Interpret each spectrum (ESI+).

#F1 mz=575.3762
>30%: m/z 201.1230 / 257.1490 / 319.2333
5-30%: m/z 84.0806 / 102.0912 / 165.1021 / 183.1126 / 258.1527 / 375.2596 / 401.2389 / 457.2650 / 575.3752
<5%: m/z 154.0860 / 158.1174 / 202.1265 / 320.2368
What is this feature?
Tentatively CCC(=O)N(O)CCCCCNC(=O)CCC(=O)N(O)CCCCCNC(=O)CCC(=O)N(O)CCCCCN or a related isomer (C26H50N6O8, [M+H]+). Likely class: Fatty Acyls. Confidence 0.53. It comes off at 3.2 min.
Assigned peaks: 575.3752 C26H51N6O8+ (precursor) | 457.2650 C21H37N4O7+ | 401.2389 C18H33N4O6+ | 375.2596 C17H35N4O5+ | 319.2333 C14H31N4O4+ | 257.1490 C12H21N2O4+ | 201.1230 C9H17N2O3+ | 183.1126 C9H15N2O2+ | 165.1021 C9H13N2O+ | 102.0912 C5H12NO+ | 84.0806 C5H10N+
Possible structures for C26H50N6O8 [M+H]+ (probability): CCC(=O)N(O)CCCCCNC(=O)CCC(=O)N(O)CCCCCNC(=O)CCC(=O)N(O)CCCCCN 30% | CC(=O)N(O)CCCCCCNC(=O)CCC(=O)N(O)CCCCCNC(=O)CCC(=O)N(O)CCCCCN (in silico) 4% | none of these 66%

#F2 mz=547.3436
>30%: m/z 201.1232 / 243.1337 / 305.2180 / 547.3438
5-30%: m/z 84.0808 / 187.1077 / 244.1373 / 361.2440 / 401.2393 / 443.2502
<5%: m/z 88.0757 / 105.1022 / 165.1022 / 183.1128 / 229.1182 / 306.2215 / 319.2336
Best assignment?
Tentatively CC(=O)N(O)CCCCCNC(=O)CCC(=O)N(O)CCCCCNC(=O)CCC(=O)N(O)CCCCN or a related isomer (C24H46N6O8, [M+H]+). Likely class: Fatty Acyls. Confidence 0.53. It comes off at 3.1 min.
Assigned peaks: 547.3438 C24H47N6O8+ (precursor) | 443.2502 C20H35N4O7+ | 401.2393 C18H33N4O6+ | 361.2440 C16H33N4O5+ | 305.2180 C13H29N4O4+ | 243.1337 C11H19N2O4+ | 229.1182 C10H17N2O4+ | 201.1232 C9H17N2O3+ | 187.1077 C8H15N2O3+ | 183.1128 C9H15N2O2+ | 84.0808 C5H10N+
Possible structures for C24H46N6O8 [M+H]+ (probability): CC(=O)N(O)CCCCCNC(=O)CCC(=O)N(O)CCCCCNC(=O)CCC(=O)N(O)CCCCN 37% | none of these 63%

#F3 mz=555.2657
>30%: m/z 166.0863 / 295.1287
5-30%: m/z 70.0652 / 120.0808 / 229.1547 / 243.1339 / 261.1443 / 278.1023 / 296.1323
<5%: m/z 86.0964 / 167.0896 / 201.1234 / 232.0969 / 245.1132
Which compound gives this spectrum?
Formula candidates: C25H39N4O10+ (100% of fragment height). Fragments with one fitting formula: 166.0863 C9H12NO2+, 120.0808 C8H10N+, 70.0652 C4H8N+. Possible markers: 120.0808 (phenylalanine immonium). It comes off at 3.3 min.

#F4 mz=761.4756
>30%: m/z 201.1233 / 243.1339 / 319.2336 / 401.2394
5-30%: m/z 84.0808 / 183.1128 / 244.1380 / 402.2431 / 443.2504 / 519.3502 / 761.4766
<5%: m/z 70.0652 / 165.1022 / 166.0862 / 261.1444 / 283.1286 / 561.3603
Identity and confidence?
Likely CC(=O)N(O)CCCCCNC(=O)CCC(=O)N(O)CCCCCNC(=O)CCC(=O)N(O)CCCCCNC(=O)CCC(=O)N(O)CCCCCN (C34H64N8O11, [M+H]+). Confidence 0.71. It comes off at 3.2 min.
Assigned peaks: 761.4766 C34H65N8O11+ (precursor) | 519.3502 C23H47N6O7+ | 443.2504 C20H35N4O7+ | 319.2336 C14H31N4O4+ (piece *N(O)CCCCCNC(=O)CCC(=O)N(O)CCCCCN) | 283.1286 C13H19N2O5+ | 243.1339 C11H19N2O4+ (piece *C(=O)CCC(=O)NCCCCCN(O)C(C)=O) | 201.1233 C9H17N2O3+ | 183.1128 C9H15N2O2+ | 166.0862 C9H12NO2+ | 84.0808 C5H10N+
Possible structures for C34H64N8O11 [M+H]+ (probability): CC(=O)N(O)CCCCCNC(=O)CCC(=O)N(O)CCCCCNC(=O)CCC(=O)N(O)CCCCCNC(=O)CCC(=O)N(O)CCCCCN 71% | NCCCCCN(O)C(=O)CCC(=O)NCCCCCN(O)C(=O)CCC(=O)NCCCCCN(O)C(=O)CCC(=O)NCCCCCNC(=O)CO 5% | none of these 24%

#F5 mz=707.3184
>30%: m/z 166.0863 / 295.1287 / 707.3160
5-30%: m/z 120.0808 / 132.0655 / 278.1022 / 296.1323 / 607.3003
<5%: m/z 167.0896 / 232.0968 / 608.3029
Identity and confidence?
Fragments with one fitting formula: 166.0863 C9H12NO2+, 132.0655 C5H10NO3+, 120.0808 C8H10N+. Possible markers: 120.0808 (phenylalanine immonium). It comes off at 3.3 min.

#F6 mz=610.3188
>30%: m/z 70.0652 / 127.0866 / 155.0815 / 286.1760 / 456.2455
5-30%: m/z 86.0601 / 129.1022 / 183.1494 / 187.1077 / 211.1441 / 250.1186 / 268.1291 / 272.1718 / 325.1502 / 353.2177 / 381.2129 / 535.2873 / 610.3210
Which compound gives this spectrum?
Ion formula probably C27H44N7O9+. Confidence 0.68. It comes off at 3.1 min.
Assigned peaks: 610.3210 C27H44N7O9+ (precursor) | 535.2873 C25H39N6O7+ | 456.2455 C20H34N5O7+ | 286.1760 C13H24N3O4+ | 272.1718 C11H22N5O3+ | 268.1291 C12H18N3O4+ | 250.1186 C12H16N3O3+ | 211.1441 C11H19N2O2+ | 187.1077 C8H15N2O3+ | 183.1494 C10H19N2O+ | 155.0815 C7H11N2O2+ | 129.1022 C6H13N2O+ | 127.0866 C6H11N2O+ | 86.0601 C4H8NO+ | 70.0652 C4H8N+

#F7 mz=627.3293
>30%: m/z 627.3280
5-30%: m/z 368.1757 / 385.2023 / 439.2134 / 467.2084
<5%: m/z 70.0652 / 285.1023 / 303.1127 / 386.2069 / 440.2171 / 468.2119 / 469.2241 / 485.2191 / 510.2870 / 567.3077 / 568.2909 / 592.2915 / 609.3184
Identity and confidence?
Precursor loses H2O to 609.3184. Fragments with one fitting formula: 70.0652 C4H8N+. It comes off at 3.2 min.

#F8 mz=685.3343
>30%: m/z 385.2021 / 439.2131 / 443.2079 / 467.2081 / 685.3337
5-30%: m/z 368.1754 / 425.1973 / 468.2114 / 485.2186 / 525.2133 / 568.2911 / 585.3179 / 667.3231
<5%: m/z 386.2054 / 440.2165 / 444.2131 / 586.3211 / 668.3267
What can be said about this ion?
Precursor loses H2O to 667.3231. It comes off at 3.2 min.

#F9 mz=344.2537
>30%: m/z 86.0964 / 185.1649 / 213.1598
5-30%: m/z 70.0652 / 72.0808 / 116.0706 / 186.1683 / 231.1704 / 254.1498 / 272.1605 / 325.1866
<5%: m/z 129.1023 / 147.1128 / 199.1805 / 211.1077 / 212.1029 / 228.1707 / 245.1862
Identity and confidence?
Tentatively Val-Leu-Ile, CCC(C)C(NC(=O)C(CC(C)C)NC(=O)C(N)C(C)C)C(=O)O or a related isomer (C17H33N3O4, [M+H]+). Likely class: Polypeptides. Confidence 0.51. It comes off at 3.3 min.
Assigned peaks: 272.1605 C12H22N3O4+ | 245.1862 C12H25N2O3+ | 231.1704 C11H23N2O3+ | 213.1598 C11H21N2O2+ | 185.1649 C10H21N2O+ | 116.0706 C5H10NO2+ | 86.0964 C5H12N+ | 72.0808 C4H10N+ | 70.0652 C4H8N+
Possible structures for C17H33N3O4 [M+H]+ (probability): Val-Ile-Ile, CCC(C)C(NC(=O)C(NC(=O)C(N)C(C)C)C(C)CC)C(=O)O 6% | Val-Ile-Leu, CCC(C)C(NC(=O)C(N)C(C)C)C(=O)NC(CC(C)C)C(=O)O 4% | Val-Leu-Ile, CCC(C)C(NC(=O)C(CC(C)C)NC(=O)C(N)C(C)C)C(=O)O 3% | none of these 87%

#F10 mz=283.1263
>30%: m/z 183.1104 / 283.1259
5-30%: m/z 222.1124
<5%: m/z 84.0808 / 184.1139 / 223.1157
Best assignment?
Ion formula probably C11H20N2NaO5+. Confidence 0.89. It comes off at 3.3 min.
Assigned peaks: 283.1259 C11H20N2NaO5+ (precursor) | 183.1104 C7H16N2NaO2+ | 84.0808 C5H10N+

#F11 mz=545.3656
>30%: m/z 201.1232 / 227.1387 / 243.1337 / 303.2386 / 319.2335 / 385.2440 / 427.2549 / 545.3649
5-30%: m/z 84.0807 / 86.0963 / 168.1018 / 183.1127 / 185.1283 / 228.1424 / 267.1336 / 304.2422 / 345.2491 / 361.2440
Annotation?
Tentatively CC(=O)N(O)CCCCCNC(=O)CCC(=O)NCCCCCNC(=O)CCC(=O)N(O)CCCCCN or a related isomer (C25H48N6O7, [M+H]+). Likely class: Fatty Acyls. Confidence 0.52. It comes off at 3.2 min.
Assigned peaks: 545.3649 C25H49N6O7+ (precursor) | 427.2549 C20H35N4O6+ | 385.2440 C18H33N4O5+ | 361.2440 C16H33N4O5+ | 345.2491 C16H33N4O4+ | 319.2335 C14H31N4O4+ | 303.2386 C14H31N4O3+ | 267.1336 C13H19N2O4+ | 243.1337 C11H19N2O4+ | 227.1387 C11H19N2O3+ | 201.1232 C9H17N2O3+ | 185.1283 C9H17N2O2+ | 183.1127 C9H15N2O2+ | 168.1018 C9H14NO2+ | 86.0963 C5H12N+ | 84.0807 C5H10N+
Possible structures for C25H48N6O7 [M+H]+ (probability): CC(=O)N(O)CCCCCNC(=O)CCC(=O)N(O)CCCCCNC(=O)CCC(=O)NCCCCCN 15% | CC(=O)NCCCCCNC(=O)CCC(=O)N(O)CCCCCNC(=O)CCC(=O)N(O)CCCCCN 8% | CC(=O)N(O)CCCCCNC(=O)CCC(=O)NCCCCCNC(=O)CCC(=O)N(O)CCCCCN 5% | none of these 72%

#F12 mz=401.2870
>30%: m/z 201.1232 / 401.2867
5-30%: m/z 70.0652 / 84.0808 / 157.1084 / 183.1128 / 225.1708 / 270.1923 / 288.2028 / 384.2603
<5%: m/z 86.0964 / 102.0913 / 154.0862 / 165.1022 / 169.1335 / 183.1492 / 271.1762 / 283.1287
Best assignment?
Tentatively leucylisoleucylarginine, CCC(C)C(NC(=O)C(N)CC(C)C)C(=O)NC(CCCN=C(N)N)C(=O)O or a related isomer (C18H36N6O4, [M+H]+). This spectrum alone may not be enough to confirm it. Confidence 0.50. It comes off at 3.1 min.
Assigned peaks: 401.2867 C18H37N6O4+ (precursor) | 384.2603 C18H34N5O4+ | 288.2028 C12H26N5O3+ | 271.1762 C12H23N4O3+ | 270.1923 C12H24N5O2+ | 225.1708 C11H21N4O+ | 201.1232 C9H17N2O3+ | 183.1492 C10H19N2O+ | 183.1128 C9H15N2O2+ | 169.1335 C9H17N2O+ | 165.1022 C9H13N2O+ | 157.1084 C6H13N4O+ | 154.0862 C8H12NO2+ | 102.0913 C5H12NO+ | 86.0964 C5H12N+ | 84.0808 C5H10N+ | 70.0652 C4H8N+
Possible structures for C18H36N6O4 [M+H]+ (probability): leucylleucylarginine, CC(C)CC(N)C(=O)NC(CC(C)C)C(=O)NC(CCCN=C(N)N)C(=O)O 7% | leucylisoleucylarginine, CCC(C)C(NC(=O)C(N)CC(C)C)C(=O)NC(CCCN=C(N)N)C(=O)O 3% | none of these 90%

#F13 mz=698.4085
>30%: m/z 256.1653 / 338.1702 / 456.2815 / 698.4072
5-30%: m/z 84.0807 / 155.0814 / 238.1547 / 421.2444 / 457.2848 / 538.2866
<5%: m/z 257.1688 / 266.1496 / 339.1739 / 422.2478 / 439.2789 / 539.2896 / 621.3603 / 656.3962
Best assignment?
Ion formula probably C32H56N7O10+. Confidence 0.57. It comes off at 3.3 min.
Assigned peaks: 698.4072 C32H56N7O10+ (precursor) | 656.3962 C30H54N7O9+ | 538.2866 C25H40N5O8+ | 338.1702 C16H24N3O5+ | 266.1496 C13H20N3O3+ | 256.1653 C12H22N3O3+ | 238.1547 C12H20N3O2+ | 155.0814 C7H11N2O2+ | 84.0807 C5H10N+

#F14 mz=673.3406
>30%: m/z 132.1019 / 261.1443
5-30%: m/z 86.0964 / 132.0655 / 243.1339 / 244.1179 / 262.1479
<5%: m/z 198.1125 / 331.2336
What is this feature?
Fragments with one fitting formula: 132.1019 C6H14NO2+, 132.0655 C5H10NO3+, 86.0964 C5H12N+. Possible markers: 86.0964 (leucine or isoleucine immonium). It comes off at 3.3 min.

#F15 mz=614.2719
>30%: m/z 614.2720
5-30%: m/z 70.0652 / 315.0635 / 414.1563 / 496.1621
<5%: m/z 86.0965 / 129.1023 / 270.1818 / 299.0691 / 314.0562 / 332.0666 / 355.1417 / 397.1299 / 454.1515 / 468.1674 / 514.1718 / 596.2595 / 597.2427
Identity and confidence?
Formula candidates: C32H36N7O6+ (92% of fragment height). Fragments with one fitting formula: 129.1023 C6H13N2O+, 86.0965 C5H12N+, 70.0652 C4H8N+. Possible markers: 70.0652 (proline immonium). It comes off at 3.4 min.

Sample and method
Source: Micromonospora chokoriensis
Mass spectrometer: Q Exactive
Medium: A1 agar
Method: Q Exactive
Extract: Bligh and Dyer extraction, lower layer, methanol reconstituted
Study: Micromonospora DesFerrioxamines
